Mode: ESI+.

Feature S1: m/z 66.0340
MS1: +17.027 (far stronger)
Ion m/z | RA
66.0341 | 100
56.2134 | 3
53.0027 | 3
Tentative composition C4H4N+. This ion alone may not settle the call. RT = 1668 s Energy setting: 53.

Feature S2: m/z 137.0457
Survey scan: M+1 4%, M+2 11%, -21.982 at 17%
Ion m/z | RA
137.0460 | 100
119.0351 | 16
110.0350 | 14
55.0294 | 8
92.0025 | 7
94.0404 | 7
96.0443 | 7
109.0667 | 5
Likely Hypoxanthine, Oc1ncnc2nc[nH]c12 (C5H4N4O, [M+H]+). Class: Imidazopyrimidines. RT = 1674 s Energy setting: 53.
Assigned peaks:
- 137.0460 precursor
- 119.0351 C5H3N4+ (loss of H2O)
- 110.0350 C4H4N3O+ (loss of HCN)
- 94.0404 C4H4N3+ (loss of HNCO)
- 55.0294 C2H3N2+ (loss of C3H2N2O)
Structure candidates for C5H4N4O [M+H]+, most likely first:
- Hypoxanthine, Oc1ncnc2nc[nH]c12 (0.78)
- Allopurinol, Oc1ncnc2n[nH]cc12 (0.05)
- something else (0.17)

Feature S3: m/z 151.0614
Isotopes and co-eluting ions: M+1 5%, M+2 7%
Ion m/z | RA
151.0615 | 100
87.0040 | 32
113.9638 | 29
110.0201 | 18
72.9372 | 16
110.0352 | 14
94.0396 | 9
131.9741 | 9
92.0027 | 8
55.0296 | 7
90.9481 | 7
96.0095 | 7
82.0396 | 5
The ion is C6H7N4O+. This scan alone may not settle the call. RT = 1674 s Energy setting: 53.

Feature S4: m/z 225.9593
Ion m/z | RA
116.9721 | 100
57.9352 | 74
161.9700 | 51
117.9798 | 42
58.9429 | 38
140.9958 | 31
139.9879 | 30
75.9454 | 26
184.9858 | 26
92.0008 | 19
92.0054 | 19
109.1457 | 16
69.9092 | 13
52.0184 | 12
Reads as inorganic or metal-containing ion. RT = 1707 s Energy setting: 53.

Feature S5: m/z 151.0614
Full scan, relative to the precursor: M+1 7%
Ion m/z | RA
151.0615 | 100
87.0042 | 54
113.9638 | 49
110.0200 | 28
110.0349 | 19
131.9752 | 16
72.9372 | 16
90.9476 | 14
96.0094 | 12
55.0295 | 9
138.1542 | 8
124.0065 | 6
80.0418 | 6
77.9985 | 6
The ion is C6H7N4O+. This scan alone may not settle the call. Much of the strong signal is not assigned to this ion. RT = 1719 s Energy setting: 53.

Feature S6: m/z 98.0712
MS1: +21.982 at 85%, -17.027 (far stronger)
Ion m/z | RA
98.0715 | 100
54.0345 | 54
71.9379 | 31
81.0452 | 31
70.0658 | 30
C4H8N3+; most likely C4H7N3 as [M+H]+. No structure assigned. RT = 1732 s Energy setting: 53.
Assigned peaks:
- 98.0715 precursor
- 81.0452 C4H5N2+ (loss of NH3)
- 54.0345 C3H4N+ (loss of CH4N2)

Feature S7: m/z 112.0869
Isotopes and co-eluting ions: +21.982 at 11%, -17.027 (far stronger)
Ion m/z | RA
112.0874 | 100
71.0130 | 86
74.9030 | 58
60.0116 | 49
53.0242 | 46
Tentative composition C5H10N3+. Much of the strong signal is not assigned to this ion. RT = 1732 s Energy setting: 53.

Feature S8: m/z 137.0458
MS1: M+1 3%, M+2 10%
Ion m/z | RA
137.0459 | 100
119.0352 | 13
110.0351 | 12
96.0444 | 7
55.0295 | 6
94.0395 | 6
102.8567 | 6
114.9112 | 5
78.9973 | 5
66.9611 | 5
Likely Hypoxanthine, Oc1ncnc2nc[nH]c12 (C5H4N4O, [M+H]+). Class: Imidazopyrimidines. RT = 1741 s Energy setting: 53.
Assigned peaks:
- 137.0459 precursor
- 119.0352 C5H3N4+ (loss of H2O)
- 110.0351 C4H4N3O+ (loss of HCN)
- 94.0395 C4H4N3+ (loss of HNCO)
- 55.0295 C2H3N2+ (loss of C3H2N2O)
Structure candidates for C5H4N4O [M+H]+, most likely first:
- Hypoxanthine, Oc1ncnc2nc[nH]c12 (0.73)
- Allopurinol, Oc1ncnc2n[nH]cc12 (0.05)
- something else (0.22)

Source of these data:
Mass spectrometer: Thermo Q Exactive Orbitrap
Run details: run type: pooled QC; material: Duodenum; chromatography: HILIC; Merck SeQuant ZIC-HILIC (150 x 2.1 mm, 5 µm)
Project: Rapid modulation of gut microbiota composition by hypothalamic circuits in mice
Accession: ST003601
